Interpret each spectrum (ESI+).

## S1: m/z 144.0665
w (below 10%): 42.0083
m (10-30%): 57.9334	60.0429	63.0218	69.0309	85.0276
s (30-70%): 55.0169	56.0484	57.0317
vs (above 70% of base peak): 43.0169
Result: Likely formula C6H9NO3 ([M+H]+, ion C6H10NO3+). Observed at 1.9 min.
Peaks:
43.0169 = C2H3O+
55.0169 = C3H3O+
56.0484 = C3H6N+
63.0218 = C5H3+
85.0276 = C4H5O2+
Chance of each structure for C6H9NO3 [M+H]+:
2-Hydroxymethylclavam, O=C1CC2OC(CO)CN12, p=0.13
not listed, p=0.87

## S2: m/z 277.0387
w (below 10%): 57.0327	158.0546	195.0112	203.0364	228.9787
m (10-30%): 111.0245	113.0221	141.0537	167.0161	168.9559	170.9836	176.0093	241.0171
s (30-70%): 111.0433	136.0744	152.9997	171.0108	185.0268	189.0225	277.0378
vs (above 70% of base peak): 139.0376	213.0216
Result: Likely formula C10H12O7S ([M+H]+, ion C10H13O7S+). This scan alone may not settle the call. Observed at 1.9 min.
Peaks:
57.0327 = C3H5O+
111.0433 = C6H7O2+
113.0221 = C5H5O3+
139.0376 = C7H7O3+
141.0537 = C7H9O3+
152.9997 = C7H5O2S+
171.0108 = C7H7O3S+
203.0364 = C8H11O4S+
228.9787 = C8H5O6S+
277.0378 = precursor

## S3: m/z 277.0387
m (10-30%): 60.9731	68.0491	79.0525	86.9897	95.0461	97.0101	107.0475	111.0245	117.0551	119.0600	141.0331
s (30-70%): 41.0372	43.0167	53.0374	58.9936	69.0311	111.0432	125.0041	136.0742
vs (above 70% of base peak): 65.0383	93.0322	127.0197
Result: Likely formula C10H12O7S ([M+H]+, ion C10H13O7S+). This scan alone may not settle the call. Observed at 1.9 min.
Peaks:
43.0167 = C2H3O+
53.0374 = C4H5+
60.9731 = CHOS+
65.0383 = C5H5+
86.9897 = C3H3OS+
93.0322 = C6H5O+
97.0101 = C5H5S+
107.0475 = C7H7O+
111.0432 = C6H7O2+
125.0041 = C6H5OS+
127.0197 = C6H7OS+

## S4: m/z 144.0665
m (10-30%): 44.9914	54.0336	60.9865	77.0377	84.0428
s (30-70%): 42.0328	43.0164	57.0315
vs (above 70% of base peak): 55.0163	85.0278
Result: Likely formula C6H9NO3 ([M+H]+, ion C6H10NO3+). Observed at 1.9 min.

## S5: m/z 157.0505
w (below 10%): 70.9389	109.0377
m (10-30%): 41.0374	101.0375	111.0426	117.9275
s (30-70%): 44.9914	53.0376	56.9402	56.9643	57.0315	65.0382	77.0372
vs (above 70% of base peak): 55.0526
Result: Tentative composition C7H9O4+. Much of the strong signal is not assigned to this ion. Observed at 1.9 min.

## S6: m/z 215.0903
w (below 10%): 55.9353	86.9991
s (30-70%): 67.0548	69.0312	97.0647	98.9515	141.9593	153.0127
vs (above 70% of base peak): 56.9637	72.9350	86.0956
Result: Losses from the precursor: C6H10O4 to 69.0312. Small ions: 97.0647 C6H9O+. No confident formula. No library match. Observed at 2.0 min.

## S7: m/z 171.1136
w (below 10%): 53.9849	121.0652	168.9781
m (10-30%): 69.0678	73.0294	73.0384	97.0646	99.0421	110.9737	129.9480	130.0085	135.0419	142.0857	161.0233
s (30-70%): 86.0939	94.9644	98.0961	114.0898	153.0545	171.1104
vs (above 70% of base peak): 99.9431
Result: Tentative composition C8H15N2O2+. Much of the strong signal is not assigned to this ion. Observed at 2.0 min.

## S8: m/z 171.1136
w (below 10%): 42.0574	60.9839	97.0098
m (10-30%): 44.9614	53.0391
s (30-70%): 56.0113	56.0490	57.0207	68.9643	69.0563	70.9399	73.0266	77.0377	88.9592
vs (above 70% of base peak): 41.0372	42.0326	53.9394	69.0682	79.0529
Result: Likely formula C8H14N2O2 ([M+H]+, ion C8H15N2O2+). Observed at 2.0 min.

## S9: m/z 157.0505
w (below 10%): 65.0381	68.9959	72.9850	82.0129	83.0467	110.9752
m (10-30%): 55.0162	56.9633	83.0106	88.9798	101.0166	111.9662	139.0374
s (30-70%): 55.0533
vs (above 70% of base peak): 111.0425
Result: Likely formula C7H8O4 ([M+H]+, ion C7H9O4+). This scan alone may not settle the call. Observed at 2.0 min.
Peaks:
55.0533 = C4H7+
65.0381 = C5H5+
68.9959 = C3HO2+
111.0425 = C6H7O2+
139.0374 = C7H7O3+

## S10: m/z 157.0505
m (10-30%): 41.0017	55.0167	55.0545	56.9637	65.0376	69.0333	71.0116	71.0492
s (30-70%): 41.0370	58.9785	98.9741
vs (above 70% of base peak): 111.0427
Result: Likely formula C7H8O4 ([M+H]+, ion C7H9O4+). Observed at 2.0 min.
Peaks:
41.0017 = C2HO+
55.0167 = C3H3O+
55.0545 = C4H7+
65.0376 = C5H5+
69.0333 = C4H5O+
71.0116 = C3H3O2+
71.0492 = C4H7O+
111.0427 = C6H7O2+

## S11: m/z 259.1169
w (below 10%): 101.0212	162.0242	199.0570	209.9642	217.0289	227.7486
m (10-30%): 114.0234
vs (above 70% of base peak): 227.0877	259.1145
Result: Losses from the precursor: CH4O to 227.0877. Candidate ion formulas, none certain: C16H19OS+ 0.16. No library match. Observed at 2.0 min.

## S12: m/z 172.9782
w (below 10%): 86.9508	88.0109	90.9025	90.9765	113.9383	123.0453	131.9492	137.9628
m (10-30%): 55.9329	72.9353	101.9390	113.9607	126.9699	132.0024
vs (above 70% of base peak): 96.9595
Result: Likely inorganic or metal-containing ion. Observed at 2.0 min.

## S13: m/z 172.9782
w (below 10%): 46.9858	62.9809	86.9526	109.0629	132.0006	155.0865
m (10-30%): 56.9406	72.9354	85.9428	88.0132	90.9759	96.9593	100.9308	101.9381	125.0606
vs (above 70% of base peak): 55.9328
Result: Likely inorganic or metal-containing ion. Observed at 2.0 min.

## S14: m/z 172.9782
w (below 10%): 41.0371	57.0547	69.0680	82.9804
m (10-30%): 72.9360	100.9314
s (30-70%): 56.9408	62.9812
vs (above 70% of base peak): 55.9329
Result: Likely inorganic or metal-containing ion. Observed at 2.0 min.

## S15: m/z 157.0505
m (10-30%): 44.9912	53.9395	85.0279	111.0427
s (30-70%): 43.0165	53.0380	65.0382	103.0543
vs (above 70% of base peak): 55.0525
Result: Ion formula C7H9O4+; adduct and structure open. This scan alone may not settle the call. Observed at 2.0 min.

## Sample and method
Sample origin: Aspergillus parvulus
Instrument: 6545 Q-TOF LC/MS
Setting: agar plate screening
Strain: IBT 22039
Medium: malt extract autolysate agar
Data set: Production of fungal quinones - problems and prospects MS data
Tags: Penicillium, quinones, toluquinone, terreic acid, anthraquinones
